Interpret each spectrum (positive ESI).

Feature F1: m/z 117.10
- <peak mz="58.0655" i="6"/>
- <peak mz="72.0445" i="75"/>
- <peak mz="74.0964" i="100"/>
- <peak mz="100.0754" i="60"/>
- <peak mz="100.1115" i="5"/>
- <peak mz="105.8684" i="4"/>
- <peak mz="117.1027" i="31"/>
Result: Small ions: 100.0754 C5H10NO+. Retention time: 7.0 min.

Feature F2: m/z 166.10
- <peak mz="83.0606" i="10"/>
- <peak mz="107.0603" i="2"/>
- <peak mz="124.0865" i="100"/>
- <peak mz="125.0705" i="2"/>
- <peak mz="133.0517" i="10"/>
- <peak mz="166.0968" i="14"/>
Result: Unassigned. Retention time: 7.0 min.

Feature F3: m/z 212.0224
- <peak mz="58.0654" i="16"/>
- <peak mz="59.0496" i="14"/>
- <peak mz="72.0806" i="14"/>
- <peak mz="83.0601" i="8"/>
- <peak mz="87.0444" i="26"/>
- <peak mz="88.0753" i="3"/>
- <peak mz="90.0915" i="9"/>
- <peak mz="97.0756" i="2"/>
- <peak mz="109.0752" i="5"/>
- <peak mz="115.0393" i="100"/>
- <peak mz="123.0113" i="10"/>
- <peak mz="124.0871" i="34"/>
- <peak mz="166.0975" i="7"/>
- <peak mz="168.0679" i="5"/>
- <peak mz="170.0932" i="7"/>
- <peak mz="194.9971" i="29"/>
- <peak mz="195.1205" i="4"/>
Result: Small ions: 115.0393 C5H7O3+, 87.0444 C4H7O2+, 72.0806 C4H10N+, 59.0496 C3H7O+, 58.0654 C3H8N+. Retention time: 7.0 min.

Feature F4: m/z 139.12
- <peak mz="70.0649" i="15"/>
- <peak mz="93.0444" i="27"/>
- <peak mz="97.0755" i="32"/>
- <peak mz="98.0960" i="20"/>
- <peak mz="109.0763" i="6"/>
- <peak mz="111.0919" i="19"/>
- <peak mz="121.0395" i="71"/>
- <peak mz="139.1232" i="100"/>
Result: No annotation. Retention time: 7.0 min.

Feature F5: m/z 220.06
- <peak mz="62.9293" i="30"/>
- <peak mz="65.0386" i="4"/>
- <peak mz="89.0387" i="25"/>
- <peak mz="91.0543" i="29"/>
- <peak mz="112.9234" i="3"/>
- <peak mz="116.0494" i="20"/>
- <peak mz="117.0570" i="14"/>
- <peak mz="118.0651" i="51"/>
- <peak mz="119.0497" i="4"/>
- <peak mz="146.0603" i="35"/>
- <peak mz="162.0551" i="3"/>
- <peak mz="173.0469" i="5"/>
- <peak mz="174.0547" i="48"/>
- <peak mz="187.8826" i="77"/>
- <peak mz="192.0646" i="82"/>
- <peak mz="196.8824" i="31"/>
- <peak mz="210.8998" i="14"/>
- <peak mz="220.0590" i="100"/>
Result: Small ions: 118.0651 C8H8N+, 116.0494 C8H6N+, 91.0543 C7H7+, 89.0387 C7H5+. Possible markers: 91.0543 (benzyl or tropylium). Retention time: 7.0 min.

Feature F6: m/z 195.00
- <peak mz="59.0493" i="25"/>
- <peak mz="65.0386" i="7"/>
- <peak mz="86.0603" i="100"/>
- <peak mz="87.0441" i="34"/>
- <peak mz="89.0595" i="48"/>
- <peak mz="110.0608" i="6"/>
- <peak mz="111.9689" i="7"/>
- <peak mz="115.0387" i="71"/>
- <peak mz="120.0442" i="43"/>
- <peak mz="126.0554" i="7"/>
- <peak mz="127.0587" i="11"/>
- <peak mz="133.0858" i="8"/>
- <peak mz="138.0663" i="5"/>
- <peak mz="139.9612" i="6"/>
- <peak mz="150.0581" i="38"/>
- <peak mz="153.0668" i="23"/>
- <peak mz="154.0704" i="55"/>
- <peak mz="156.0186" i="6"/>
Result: Not annotated. Retention time: 7.0 min.

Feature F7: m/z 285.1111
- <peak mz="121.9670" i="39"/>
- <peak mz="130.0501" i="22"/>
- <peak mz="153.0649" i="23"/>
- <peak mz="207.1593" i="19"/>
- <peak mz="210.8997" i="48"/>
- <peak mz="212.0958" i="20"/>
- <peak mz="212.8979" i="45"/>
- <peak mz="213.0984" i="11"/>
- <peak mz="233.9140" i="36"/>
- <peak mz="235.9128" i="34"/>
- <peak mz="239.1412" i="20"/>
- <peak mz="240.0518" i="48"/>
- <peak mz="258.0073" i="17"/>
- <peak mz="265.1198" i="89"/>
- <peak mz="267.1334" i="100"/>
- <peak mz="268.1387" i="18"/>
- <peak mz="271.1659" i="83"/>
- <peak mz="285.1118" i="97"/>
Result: Not annotated. Retention time: 7.0 min.

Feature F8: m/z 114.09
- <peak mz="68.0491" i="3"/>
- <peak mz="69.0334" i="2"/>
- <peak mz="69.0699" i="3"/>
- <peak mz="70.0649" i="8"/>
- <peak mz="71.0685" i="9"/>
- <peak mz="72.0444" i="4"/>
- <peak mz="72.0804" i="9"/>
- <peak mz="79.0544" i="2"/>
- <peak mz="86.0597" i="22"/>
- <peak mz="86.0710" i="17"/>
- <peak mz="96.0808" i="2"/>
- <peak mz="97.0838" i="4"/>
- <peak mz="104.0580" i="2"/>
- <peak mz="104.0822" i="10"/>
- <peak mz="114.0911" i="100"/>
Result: Small ions: 96.0808 C6H10N+, 86.0710 C3H8N3+, 86.0597 C4H8NO+, 72.0804 C4H10N+, 72.0444 C3H6NO+, 70.0649 C4H8N+, 69.0699 C5H9+, 69.0334 C4H5O+, 68.0491 C4H6N+. Possible markers: 70.0649 (proline immonium). Retention time: 7.0 min.

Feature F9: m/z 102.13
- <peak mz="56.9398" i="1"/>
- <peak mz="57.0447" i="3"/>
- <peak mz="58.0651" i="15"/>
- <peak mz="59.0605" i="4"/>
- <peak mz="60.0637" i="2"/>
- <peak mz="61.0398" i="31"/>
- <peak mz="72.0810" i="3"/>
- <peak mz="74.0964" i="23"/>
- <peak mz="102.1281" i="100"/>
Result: No confident match or formula. Retention time: 7.0 min.

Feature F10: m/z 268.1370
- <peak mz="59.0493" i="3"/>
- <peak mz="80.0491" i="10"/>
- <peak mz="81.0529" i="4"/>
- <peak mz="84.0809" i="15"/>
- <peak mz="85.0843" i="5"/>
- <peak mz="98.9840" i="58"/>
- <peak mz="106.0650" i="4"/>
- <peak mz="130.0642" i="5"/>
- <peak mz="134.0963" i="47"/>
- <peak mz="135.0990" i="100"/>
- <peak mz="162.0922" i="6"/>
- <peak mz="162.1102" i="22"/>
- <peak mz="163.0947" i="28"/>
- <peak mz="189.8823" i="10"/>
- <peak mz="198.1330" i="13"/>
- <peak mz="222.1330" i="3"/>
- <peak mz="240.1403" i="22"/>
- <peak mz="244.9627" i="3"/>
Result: Small ions: 134.0963 C9H12N+, 84.0809 C5H10N+, 80.0491 C5H6N+. Retention time: 7.0 min.

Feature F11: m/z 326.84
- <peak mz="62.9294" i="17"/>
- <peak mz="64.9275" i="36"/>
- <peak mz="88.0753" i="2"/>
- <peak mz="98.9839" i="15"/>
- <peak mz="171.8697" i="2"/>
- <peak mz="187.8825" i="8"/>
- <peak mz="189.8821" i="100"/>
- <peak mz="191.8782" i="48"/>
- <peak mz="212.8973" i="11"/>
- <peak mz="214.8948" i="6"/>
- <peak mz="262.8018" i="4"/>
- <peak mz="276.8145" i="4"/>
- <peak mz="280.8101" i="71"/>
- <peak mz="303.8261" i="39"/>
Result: Reads as inorganic or metal-containing ion. (p = 0.80). Retention time: 7.1 min.

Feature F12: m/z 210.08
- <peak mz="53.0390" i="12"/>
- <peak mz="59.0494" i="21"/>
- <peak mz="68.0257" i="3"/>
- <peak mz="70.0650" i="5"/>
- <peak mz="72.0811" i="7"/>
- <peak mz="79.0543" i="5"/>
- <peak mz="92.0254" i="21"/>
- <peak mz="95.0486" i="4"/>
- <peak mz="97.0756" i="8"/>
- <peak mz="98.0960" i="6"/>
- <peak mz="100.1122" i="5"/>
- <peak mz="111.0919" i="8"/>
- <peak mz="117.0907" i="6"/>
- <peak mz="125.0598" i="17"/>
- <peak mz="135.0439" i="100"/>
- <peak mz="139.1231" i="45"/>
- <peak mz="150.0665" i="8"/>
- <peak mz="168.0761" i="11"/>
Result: Small ions: 117.0907 C6H13O2+, 100.1122 C6H14N+, 98.0960 C6H12N+, 97.0756 C5H9N2+, 72.0811 C4H10N+, 59.0494 C3H7O+, 53.0390 C4H5+. Retention time: 7.1 min.

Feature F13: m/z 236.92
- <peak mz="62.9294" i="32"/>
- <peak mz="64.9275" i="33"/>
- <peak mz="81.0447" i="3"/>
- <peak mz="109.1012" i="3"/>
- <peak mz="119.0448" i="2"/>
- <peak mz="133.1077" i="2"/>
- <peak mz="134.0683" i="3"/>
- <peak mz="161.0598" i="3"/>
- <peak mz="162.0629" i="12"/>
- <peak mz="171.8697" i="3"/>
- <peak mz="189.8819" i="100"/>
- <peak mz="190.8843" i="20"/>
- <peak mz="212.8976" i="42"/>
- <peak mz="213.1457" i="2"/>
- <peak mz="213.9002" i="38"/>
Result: Reads as inorganic or metal-containing ion. (p = 0.80). Retention time: 7.1 min.

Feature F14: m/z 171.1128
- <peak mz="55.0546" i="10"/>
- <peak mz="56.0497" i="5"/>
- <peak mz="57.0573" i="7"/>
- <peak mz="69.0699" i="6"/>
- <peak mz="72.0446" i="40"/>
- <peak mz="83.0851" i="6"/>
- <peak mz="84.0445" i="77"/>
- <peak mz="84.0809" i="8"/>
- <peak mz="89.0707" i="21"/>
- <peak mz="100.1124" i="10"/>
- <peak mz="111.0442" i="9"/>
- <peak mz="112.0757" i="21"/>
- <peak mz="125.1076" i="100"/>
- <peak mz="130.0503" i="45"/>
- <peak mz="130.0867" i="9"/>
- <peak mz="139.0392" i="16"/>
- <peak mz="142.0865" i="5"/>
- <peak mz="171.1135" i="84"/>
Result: Small ions: 142.0865 C7H12NO2+, 130.0867 C6H12NO2+, 125.1076 C7H13N2+, 112.0757 C6H10NO+, 111.0442 C6H7O2+, 100.1124 C6H14N+, 89.0707 C3H9N2O+, 84.0809 C5H10N+, 84.0445 C4H6NO+, 83.0851 C6H11+, 72.0446 C3H6NO+, 69.0699 C5H9+, 55.0546 C4H7+. Possible markers: 84.0445 (glutamate or glutamine fragment). Retention time: 7.1 min.

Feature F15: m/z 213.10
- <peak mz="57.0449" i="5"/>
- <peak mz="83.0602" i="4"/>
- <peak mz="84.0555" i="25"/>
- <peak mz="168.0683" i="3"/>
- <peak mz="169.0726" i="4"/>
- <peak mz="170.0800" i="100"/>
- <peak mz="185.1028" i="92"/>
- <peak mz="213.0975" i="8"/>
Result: Small ions: 84.0555 C3H6N3+, 57.0449 C2H5N2+. Retention time: 7.1 min.

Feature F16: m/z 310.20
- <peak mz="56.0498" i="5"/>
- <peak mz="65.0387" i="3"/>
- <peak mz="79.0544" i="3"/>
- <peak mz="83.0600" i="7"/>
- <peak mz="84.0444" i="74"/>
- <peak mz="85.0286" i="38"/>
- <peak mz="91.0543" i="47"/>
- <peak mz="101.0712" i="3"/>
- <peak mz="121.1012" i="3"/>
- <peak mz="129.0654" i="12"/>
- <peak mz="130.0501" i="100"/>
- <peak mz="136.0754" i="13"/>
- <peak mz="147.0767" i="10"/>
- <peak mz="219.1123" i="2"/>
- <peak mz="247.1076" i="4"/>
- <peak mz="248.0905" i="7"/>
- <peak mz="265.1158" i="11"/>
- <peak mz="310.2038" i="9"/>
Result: Small ions: 136.0754 C8H10NO+, 130.0501 C5H8NO3+, 91.0543 C7H7+, 85.0286 C4H5O2+, 84.0444 C4H6NO+, 83.0600 C4H7N2+. Possible markers: 91.0543 (benzyl or tropylium), 84.0444 (glutamate or glutamine fragment). Retention time: 7.1 min.

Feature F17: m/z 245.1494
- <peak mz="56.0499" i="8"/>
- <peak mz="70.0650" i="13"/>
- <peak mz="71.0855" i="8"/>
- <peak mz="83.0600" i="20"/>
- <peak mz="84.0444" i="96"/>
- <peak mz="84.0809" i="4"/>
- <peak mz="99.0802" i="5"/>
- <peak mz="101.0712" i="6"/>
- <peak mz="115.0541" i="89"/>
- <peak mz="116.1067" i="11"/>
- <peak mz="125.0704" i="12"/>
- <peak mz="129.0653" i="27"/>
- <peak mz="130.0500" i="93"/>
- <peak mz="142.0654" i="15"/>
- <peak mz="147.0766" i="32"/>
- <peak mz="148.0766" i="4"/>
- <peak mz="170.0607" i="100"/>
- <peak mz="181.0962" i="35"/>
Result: Small ions: 147.0766 C5H11N2O3+, 130.0500 C5H8NO3+, 129.0653 C5H9N2O2+, 125.0704 C6H9N2O+, 116.1067 C6H14NO+, 101.0712 C4H9N2O+, 99.0802 C6H11O+, 84.0444 C4H6NO+, 83.0600 C4H7N2+, 71.0855 C5H11+, 70.0650 C4H8N+, 56.0499 C3H6N+. Possible markers: 84.0444 (glutamate or glutamine fragment). Retention time: 7.1 min.

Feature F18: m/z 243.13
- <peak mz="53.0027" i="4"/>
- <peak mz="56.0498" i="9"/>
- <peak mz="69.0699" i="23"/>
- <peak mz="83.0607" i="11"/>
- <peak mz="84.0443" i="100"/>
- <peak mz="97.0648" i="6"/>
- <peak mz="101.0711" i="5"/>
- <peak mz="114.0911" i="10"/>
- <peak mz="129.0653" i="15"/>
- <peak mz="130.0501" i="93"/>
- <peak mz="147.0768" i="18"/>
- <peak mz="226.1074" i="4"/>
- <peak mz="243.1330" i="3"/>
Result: Small ions: 147.0768 C5H11N2O3+, 114.0911 C6H12NO+, 101.0711 C4H9N2O+, 69.0699 C5H9+, 56.0498 C3H6N+. Retention time: 7.1 min.

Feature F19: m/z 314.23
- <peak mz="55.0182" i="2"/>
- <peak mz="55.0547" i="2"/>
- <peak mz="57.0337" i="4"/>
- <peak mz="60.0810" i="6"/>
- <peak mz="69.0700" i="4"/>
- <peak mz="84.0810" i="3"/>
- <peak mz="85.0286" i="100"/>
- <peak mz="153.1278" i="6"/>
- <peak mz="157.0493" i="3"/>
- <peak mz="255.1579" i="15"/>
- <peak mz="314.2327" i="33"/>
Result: Small ions: 85.0286 C4H5O2+, 60.0810 C3H10N+. Possible markers: 85.0286 (the acylcarnitine marker). Retention time: 7.1 min.

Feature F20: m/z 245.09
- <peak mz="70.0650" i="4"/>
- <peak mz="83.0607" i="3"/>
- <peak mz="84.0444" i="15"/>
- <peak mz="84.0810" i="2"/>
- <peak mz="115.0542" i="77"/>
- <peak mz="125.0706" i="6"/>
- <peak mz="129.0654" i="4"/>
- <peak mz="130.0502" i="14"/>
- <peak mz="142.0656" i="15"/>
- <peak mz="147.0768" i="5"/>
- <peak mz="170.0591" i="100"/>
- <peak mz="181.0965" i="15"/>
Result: Small ions: 130.0502 C5H8NO3+, 125.0706 C6H9N2O+, 115.0542 C9H7+, 84.0444 C4H6NO+. Possible markers: 84.0444 (glutamate or glutamine fragment). Retention time: 7.1 min.

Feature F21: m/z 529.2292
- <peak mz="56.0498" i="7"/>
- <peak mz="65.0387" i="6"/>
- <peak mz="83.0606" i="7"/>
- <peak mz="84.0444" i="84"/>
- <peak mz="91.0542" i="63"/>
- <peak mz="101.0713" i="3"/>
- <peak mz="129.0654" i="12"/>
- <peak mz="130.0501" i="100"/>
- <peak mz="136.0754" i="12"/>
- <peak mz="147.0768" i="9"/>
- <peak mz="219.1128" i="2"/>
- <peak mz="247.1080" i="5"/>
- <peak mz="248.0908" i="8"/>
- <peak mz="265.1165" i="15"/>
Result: Small ions: 147.0768 C5H11N2O3+, 136.0754 C8H10NO+, 130.0501 C5H8NO3+, 129.0654 C5H9N2O2+, 91.0542 C7H7+, 84.0444 C4H6NO+, 83.0606 C4H7N2+, 65.0387 C5H5+, 56.0498 C3H6N+. Possible markers: 91.0542 (benzyl or tropylium), 84.0444 (glutamate or glutamine fragment). Retention time: 7.1 min.

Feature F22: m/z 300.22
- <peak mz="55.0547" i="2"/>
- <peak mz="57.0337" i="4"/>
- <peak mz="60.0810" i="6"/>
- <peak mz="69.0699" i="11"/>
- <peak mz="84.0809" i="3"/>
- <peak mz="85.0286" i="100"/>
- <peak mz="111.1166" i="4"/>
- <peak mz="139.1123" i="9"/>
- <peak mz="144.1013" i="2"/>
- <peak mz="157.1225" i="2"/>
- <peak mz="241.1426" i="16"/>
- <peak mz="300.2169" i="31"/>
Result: Small ions: 85.0286 C4H5O2+, 69.0699 C5H9+, 60.0810 C3H10N+. Possible markers: 85.0286 (the acylcarnitine marker). Retention time: 7.1 min.

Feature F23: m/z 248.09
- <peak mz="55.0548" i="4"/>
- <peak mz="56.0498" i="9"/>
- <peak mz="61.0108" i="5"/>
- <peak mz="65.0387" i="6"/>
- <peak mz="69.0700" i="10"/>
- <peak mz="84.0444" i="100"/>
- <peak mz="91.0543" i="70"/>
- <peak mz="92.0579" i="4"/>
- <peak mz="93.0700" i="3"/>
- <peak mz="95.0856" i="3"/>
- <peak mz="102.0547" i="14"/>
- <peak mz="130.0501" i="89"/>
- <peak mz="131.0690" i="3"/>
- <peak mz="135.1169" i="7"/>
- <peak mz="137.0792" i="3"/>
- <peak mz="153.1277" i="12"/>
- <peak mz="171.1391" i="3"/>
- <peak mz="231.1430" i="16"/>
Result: Small ions: 130.0501 C5H8NO3+, 102.0547 C4H8NO2+, 91.0543 C7H7+, 84.0444 C4H6NO+, 69.0700 C5H9+, 65.0387 C5H5+, 56.0498 C3H6N+. Possible markers: 91.0543 (benzyl or tropylium), 84.0444 (glutamate or glutamine fragment). Retention time: 7.1 min.

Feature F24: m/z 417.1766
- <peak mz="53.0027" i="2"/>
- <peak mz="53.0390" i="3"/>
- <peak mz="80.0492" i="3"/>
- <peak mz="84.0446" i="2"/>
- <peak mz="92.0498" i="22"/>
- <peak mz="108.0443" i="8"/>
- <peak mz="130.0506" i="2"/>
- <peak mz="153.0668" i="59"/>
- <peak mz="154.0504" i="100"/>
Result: Small ions: 108.0443 C6H6NO+, 92.0498 C6H6N+. Retention time: 7.1 min.

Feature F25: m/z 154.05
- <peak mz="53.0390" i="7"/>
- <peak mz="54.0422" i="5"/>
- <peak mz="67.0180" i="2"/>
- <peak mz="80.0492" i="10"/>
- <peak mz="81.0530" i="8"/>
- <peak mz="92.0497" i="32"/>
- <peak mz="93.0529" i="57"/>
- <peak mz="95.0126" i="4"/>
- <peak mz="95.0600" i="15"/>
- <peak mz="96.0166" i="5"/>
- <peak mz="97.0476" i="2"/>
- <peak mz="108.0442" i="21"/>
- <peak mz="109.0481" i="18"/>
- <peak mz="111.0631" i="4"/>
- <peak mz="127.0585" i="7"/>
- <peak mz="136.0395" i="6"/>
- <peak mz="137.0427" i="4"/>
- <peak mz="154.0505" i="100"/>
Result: Small ions: 108.0442 C6H6NO+, 95.0126 C5H3O2+, 92.0497 C6H6N+, 80.0492 C5H6N+, 53.0390 C4H5+. Retention time: 7.1 min.

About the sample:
Source: Homo sapiens
Acquired on: Q Exactive
Preparation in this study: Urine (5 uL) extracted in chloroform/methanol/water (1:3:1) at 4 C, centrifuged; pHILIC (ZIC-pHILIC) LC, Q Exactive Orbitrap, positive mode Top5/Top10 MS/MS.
Sample: smoking: NonSmoker; material: urine; extract: chloroform/methanol/water (1:3:1); clinical group: resistant hypertension patients; method: pHILIC, Q Exactive, positive mode MS/MS
Study: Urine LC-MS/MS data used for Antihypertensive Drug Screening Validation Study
